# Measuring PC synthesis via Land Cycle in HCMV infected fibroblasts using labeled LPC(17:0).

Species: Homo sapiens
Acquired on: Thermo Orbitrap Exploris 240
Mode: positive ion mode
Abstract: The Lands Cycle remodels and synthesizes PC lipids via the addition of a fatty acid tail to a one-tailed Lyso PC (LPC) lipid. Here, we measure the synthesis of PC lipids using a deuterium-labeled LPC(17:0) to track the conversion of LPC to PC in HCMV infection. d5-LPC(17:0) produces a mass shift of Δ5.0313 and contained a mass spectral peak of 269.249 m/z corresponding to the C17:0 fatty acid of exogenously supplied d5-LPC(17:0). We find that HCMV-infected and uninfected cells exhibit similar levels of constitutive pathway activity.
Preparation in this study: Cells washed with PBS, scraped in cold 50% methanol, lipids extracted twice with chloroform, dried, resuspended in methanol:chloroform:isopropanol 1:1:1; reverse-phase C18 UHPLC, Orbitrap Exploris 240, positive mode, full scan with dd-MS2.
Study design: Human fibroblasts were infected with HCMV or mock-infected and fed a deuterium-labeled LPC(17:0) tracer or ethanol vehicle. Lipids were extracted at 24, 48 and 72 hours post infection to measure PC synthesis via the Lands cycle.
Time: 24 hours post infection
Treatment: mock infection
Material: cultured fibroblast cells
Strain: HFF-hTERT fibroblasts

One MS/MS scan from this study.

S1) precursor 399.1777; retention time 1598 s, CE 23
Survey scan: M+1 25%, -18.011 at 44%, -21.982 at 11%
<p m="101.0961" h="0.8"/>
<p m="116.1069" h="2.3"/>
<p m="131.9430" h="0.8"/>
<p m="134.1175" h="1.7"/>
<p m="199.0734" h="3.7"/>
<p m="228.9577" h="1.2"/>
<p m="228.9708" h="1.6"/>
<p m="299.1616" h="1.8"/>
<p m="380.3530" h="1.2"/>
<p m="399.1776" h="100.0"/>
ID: Best ion formula, uncertain: C21H28NaO6+. A better scan would help confirm this.
